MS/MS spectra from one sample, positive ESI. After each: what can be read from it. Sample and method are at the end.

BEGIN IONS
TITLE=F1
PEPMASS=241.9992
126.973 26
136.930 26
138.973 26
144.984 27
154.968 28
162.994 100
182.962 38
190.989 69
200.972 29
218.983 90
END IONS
Likely inorganic or metal-containing ion. Retention time: 13 s.

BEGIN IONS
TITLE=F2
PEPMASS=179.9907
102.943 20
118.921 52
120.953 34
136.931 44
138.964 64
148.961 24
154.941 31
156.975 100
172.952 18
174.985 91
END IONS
Likely inorganic or metal-containing ion. Retention time: 14 s.

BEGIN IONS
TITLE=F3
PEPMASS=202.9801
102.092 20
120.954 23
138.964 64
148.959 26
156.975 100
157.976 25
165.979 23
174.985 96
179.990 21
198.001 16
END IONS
Likely inorganic or metal-containing ion. Retention time: 15 s.

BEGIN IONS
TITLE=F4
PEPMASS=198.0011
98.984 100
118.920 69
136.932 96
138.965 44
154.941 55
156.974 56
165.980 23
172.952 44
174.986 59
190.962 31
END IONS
Likely inorganic or metal-containing ion. Retention time: 15 s.

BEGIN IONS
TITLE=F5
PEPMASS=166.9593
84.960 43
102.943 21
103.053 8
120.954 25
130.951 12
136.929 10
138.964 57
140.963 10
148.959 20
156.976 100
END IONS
Likely inorganic or metal-containing ion. Retention time: 16 s.

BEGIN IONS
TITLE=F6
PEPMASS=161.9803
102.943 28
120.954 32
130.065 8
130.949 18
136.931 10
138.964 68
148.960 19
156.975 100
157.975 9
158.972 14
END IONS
Likely inorganic or metal-containing ion. Retention time: 16 s.

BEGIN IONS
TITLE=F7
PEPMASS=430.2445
81.071 5 C6H9+
99.045 8 C5H7O2+
102.090 3
115.041 13
123.116 16 C9H15+
159.065 35 C7H11O4+ (*CCOC(=O)CCC(=O)OC)
216.123 100 C10H18NO4+
217.127 12
242.138 5 C12H20NO4+
430.239 12
END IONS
Likely COC(=O)CCC(=O)OCCN1C(C)(C)CC(OC(=O)CCC(=O)OC)CC1(C)C (C21H35NO8, [M+H]+). Likely class: Carboxylic acids and derivatives. Retention time: 207 s.
Ranked candidates for C21H35NO8 [M+H]+: COC(=O)CCC(=O)OCCN1C(C)(C)CC(OC(=O)CCC(=O)OC)CC1(C)C 0.78 | none of these 0.22

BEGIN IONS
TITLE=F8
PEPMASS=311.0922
107.049 11 C7H7O+
121.030 4
145.066 6 C10H9O+
211.076 7 C14H11O2+
219.080 17 C16H11O+
237.091 12 C16H13O2+
247.076 100 C17H11O2+
248.080 20
265.088 14 C17H13O3+
275.071 5 C18H11O3+
END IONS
Likely formula C18H14O5 ([M+H]+, ion C18H15O5+). Retention time: 209 s.

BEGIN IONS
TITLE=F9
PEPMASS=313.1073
107.050 16 C7H7O+
173.061 16 C11H9O2+
207.081 28 C15H11O+
221.096 47 C16H13O+
225.091 66 C15H13O2+
249.090 81 C17H13O2+
267.102 100 C17H15O3+
268.106 17
277.087 31 C18H13O3+
295.096 25 C18H15O4+
END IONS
Likely formula C18H16O5 ([M+H]+, ion C18H17O5+). Retention time: 222 s.

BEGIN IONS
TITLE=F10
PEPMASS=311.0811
92.050 17 C6H6N+ (*c1ccc(N)cc1)
108.045 41 C6H6NO+
154.061 11 C6H8N3O2+ (*Nc1cc(OC)nc(OC)n1)
156.011 33 C6H6NO2S+ (*S(=O)(=O)c1ccc(N)cc1)
156.077 100 C6H10N3O2+ (*Nc1cc(OC)nc(OC)n1)
157.079 7
173.059 10
218.023 8 C6H8N3O4S+ (*S(=O)(=O)Nc1cc(OC)nc(OC)n1)
245.103 10 C12H13N4O2+
311.081 12 C12H15N4O4S+ precursor
END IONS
Likely Sulfadimethoxine, COc1cc(NS(=O)(=O)c2ccc(N)cc2)nc(OC)n1 (C12H14N4O4S, [M+H]+). Likely class: Benzene and substituted derivatives. Retention time: 233 s.
Ranked candidates for C12H14N4O4S [M+H]+: Sulfadimethoxine, COc1cc(NS(=O)(=O)c2ccc(N)cc2)nc(OC)n1 0.79 | sulphamoprine, COc1cc(OC)nc(NS(=O)(=O)c2ccc(N)cc2)n1 0.09 | Sulfadoxine, COc1ncnc(NS(=O)(=O)c2ccc(N)cc2)c1OC 0.05 | none of these 0.07

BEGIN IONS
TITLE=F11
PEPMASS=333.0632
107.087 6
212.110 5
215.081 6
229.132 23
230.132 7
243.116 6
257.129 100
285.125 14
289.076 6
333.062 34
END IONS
Ion formula C12H14N4NaO4S+; adduct and structure open. Another ion of the same compound would help confirm this. Some main peaks are unassigned, so the spectrum may be mixed. Retention time: 233 s.

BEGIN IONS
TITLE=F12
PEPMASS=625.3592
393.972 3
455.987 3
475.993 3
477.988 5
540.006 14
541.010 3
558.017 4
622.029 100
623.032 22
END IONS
Ion formula C34H49N4O7+; adduct and structure open. A better scan would help confirm this. Some main peaks are unassigned, so the spectrum may be mixed. Retention time: 250 s.

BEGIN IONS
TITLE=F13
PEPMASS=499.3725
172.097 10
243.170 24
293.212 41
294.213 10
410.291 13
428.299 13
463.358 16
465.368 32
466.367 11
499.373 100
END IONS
Best ion formula, uncertain: C27H51N2O6+. Retention time: 269 s.

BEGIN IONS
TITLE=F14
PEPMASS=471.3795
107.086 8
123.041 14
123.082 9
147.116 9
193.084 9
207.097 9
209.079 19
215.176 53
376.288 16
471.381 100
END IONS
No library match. Formula: undetermined. Low-mass fragments fit 107.086 C8H11+. Retention time: 272 s.

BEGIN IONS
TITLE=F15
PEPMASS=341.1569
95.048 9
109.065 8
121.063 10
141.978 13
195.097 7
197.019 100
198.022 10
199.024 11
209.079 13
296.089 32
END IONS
Best ion formula, uncertain: C15H26NaO7+. This spectrum alone may not be enough to confirm it. Some main peaks are unassigned, so the spectrum may be mixed. Retention time: 273 s.

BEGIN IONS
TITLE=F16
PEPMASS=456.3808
123.042 14
142.123 18 C8H16NO+
179.107 10 C11H15O2+
181.084 9
280.232 6
298.239 100 C17H32NO3+
299.240 16
439.350 55 C25H47N2O4+
440.358 12
456.381 74 C25H50N3O4+ precursor
END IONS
Likely formula C25H49N3O4 ([M+H]+, ion C25H50N3O4+). Retention time: 275 s.

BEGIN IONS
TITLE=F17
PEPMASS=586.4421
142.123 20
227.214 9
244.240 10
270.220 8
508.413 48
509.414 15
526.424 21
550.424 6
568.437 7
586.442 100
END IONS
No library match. Ranked ion formulas (unconfirmed): C31H60N3O7+ (score 0.11, explains 88%). Neutral losses: 2 H2O to 550.424, C2H4O2 to 526.424. Low-mass fragments fit 142.123 C8H16NO+. Retention time: 279 s.

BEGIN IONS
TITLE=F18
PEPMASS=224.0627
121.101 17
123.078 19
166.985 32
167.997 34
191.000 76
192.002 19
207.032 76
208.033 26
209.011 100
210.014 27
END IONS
Likely metal adduct ion. Retention time: 294 s.

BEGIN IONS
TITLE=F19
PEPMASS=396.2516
97.066 4 C6H9O+
163.071 6
197.074 4
224.237 100 C15H30N+
225.240 17
237.109 5
242.249 19 C15H32NO+
253.146 5
322.222 6
378.237 5
END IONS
Likely formula C18H38NO6P ([M+H]+, ion C18H39NO6P+). Retention time: 338 s.

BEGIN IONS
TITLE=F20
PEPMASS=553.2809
237.110 4
465.231 5 C28H33O6+
495.277 5 C30H39O6+
522.258 3
523.270 21 C29H40NaO7+
524.273 7
525.288 6
535.281 3
551.265 21
553.280 100 C30H42NaO8+ precursor
END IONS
Best ion formula, uncertain: C30H42NaO8+. A better scan would help confirm this. Retention time: 405 s.

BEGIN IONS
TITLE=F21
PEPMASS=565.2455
123.041 2
197.081 1
209.081 2
478.241 1 C32H32NO3+
493.265 2
506.238 3
507.232 1 C32H31N2O4+
521.257 1 C32H33N4O3+
537.249 2 C32H33N4O4+
565.245 100 C33H33N4O5+ precursor
END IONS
Best ion formula, uncertain: C33H33N4O5+. Likely class: Tetrapyrroles and derivatives. Retention time: 413 s.
Ranked candidates for C33H32N4O5 [M+H]+: C=CC1=C(C)c2nc1cc1[nH]c(cc3nc(cc4[nH]c([o+]2)c(C=C)c4C)C(C)=C3CCC(=O)O)c(CCC(=O)[O-])c1C 0.20 | C=CC1=C(C)C2=NC1=Cc1[nH]c(c(CCC(=O)O)c1C)C=C1N=C(C=C3N=C(O2)C(C=C)=C3C)C(C)=C1CCC(=O)O 0.08 | C=Cc1c(C)c2cc3nc(c4c5nc(cc6[nH]c(cc1[nH]2)c(C)c6CC)C(C)=C5C(=O)OC(=O)C4)C(CCC(=O)O)C3 0.05 | none of these 0.67

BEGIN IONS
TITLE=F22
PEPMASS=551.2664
123.043 6
137.059 4
181.083 4
279.120 4
479.283 7 C31H35N4O+
522.230 28
523.221 9
523.261 8
549.346 4
551.266 100 C33H35N4O4+ precursor
END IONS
Best ion formula, uncertain: C33H35N4O4+. Likely class: Tetrapyrroles and derivatives. A better scan would help confirm this. Retention time: 416 s.
Ranked candidates for C33H34N4O4 [M+H]+: CCCC1=C(C)c2cc3nc(cc4[nH]c(cc5[nH]c6c(c1n2)C(=O)OC(=O)c6c5C)C(CC)C4C)C(C(C)=O)=C3C 0.12 | CCC1=C(C)C2=NC1=CC1=NC3=C(C(=O)OC(=O)C3=C1C)C1=NC(=CC3=NC(=C2)C(CC)=C3C)C(C)C1CCCO (in silico) 0.03 | none of these 0.85

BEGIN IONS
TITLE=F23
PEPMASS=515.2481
123.042 100
123.080 27 C8H11O+
137.059 34
181.084 34
195.099 40
197.078 37
209.079 38
237.114 32
267.121 34
269.137 25
END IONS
Best ion formula, uncertain: C23H40NaO11+. A better scan would help confirm this. Retention time: 423 s.

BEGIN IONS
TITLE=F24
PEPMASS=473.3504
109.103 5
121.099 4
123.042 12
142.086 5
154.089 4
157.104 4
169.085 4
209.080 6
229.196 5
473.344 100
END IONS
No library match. Formula: undetermined. Retention time: 425 s.

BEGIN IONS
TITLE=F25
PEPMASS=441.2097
121.063 26
123.041 100
135.117 27 C10H15+
137.058 28
153.056 25 C8H9O3+
179.066 25
181.084 27
195.098 39
237.111 47
311.149 33
END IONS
Likely formula C20H34O9 ([M+Na]+, ion C20H34NaO9+). A better scan would help confirm this. Retention time: 446 s.

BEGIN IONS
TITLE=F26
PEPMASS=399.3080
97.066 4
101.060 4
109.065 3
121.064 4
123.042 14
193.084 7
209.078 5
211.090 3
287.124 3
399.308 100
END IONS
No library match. Formula: undetermined. Low-mass fragments fit 97.066 C6H9O+. Retention time: 449 s.

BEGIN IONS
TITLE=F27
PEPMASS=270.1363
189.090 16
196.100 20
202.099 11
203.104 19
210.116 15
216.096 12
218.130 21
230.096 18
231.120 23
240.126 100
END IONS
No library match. Formula: undetermined. Neutral losses: CH2O to 240.126, C2H4O2 to 210.116. Retention time: 469 s.

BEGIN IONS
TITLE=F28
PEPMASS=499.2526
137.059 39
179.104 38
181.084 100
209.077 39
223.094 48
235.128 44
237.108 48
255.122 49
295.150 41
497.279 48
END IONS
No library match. Formula: undetermined. Retention time: 471 s.

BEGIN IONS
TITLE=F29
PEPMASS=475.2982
123.042 15
137.060 10
165.052 12
197.080 10
251.047 66
255.119 14
307.110 100 C16H20O4P+
308.112 12
363.174 77 C20H28O4P+
473.328 15
END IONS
Tentatively bis(2,4-ditert-butylphenyl) hydrogen phosphate, CC(C)(C)c1ccc(OP(=O)(O)Oc2ccc(C(C)(C)C)cc2C(C)(C)C)c(C(C)(C)C)c1 (C28H43O4P, [M+H]+). Likely class: Organic phosphoric acids and derivatives. Retention time: 476 s.
Ranked candidates for C28H43O4P [M+H]+: bis(2,4-ditert-butylphenyl) hydrogen phosphate, CC(C)(C)c1ccc(OP(=O)(O)Oc2ccc(C(C)(C)C)cc2C(C)(C)C)c(C(C)(C)C)c1 0.65 | none of these 0.35

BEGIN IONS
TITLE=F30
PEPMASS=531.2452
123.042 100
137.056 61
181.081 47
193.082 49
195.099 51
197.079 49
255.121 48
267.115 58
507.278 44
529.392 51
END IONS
Ion formula C25H39O12+; adduct and structure open. A better scan would help confirm this. Some main peaks are unassigned, so the spectrum may be mixed. Retention time: 507 s.

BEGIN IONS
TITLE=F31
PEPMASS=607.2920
123.040 10
137.058 7
195.099 4
197.080 4
329.158 4
461.233 4
547.271 29 C34H35N4O3+
548.276 12
549.292 3
607.292 100 C36H39N4O5+ precursor
END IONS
Best ion formula, uncertain: C36H39N4O5+. A better scan would help confirm this. Retention time: 527 s.

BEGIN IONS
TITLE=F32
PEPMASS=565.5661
137.059 14
181.084 14
281.294 17 C18H37N2+
282.280 88 C18H36NO+
283.283 22
299.308 20 C18H39N2O+
309.329 19 C20H41N2+
310.311 100 C20H40NO+
311.315 16
327.338 14 C20H43N2O+
END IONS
Best ion formula, uncertain: C36H73N2O2+. Retention time: 541 s.
Ranked candidates for C36H72N2O2 [M+H]+: N-[2-(hexadecanoylamino)ethyl]octadecanamide, CCCCCCCCCCCCCCCCCC(=O)NCCNC(=O)CCCCCCCCCCCCCCC 0.31 | N-[4-(hexadecanoylamino)butyl]hexadecanamide, CCCCCCCCCCCCCCCC(=O)NCCCCNC(=O)CCCCCCCCCCCCCCC 0.09 | none of these 0.60

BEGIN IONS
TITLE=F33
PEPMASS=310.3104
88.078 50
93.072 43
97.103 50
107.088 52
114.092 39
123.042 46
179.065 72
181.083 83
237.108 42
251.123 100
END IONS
Best ion formula, uncertain: C20H40NO+. A better scan would help confirm this. Some main peaks are unassigned, so the spectrum may be mixed. Retention time: 549 s.

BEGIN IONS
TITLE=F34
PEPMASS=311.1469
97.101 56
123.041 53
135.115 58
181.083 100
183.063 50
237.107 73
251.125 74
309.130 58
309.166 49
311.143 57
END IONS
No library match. Formula: undetermined. Neutral losses: C2H4O2 to 251.125, C6H8O6 to 135.115. Low-mass fragments fit 97.101 C7H13+. Retention time: 552 s.

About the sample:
Source: Ceratotherium simum simum
MS platform: maXis
Study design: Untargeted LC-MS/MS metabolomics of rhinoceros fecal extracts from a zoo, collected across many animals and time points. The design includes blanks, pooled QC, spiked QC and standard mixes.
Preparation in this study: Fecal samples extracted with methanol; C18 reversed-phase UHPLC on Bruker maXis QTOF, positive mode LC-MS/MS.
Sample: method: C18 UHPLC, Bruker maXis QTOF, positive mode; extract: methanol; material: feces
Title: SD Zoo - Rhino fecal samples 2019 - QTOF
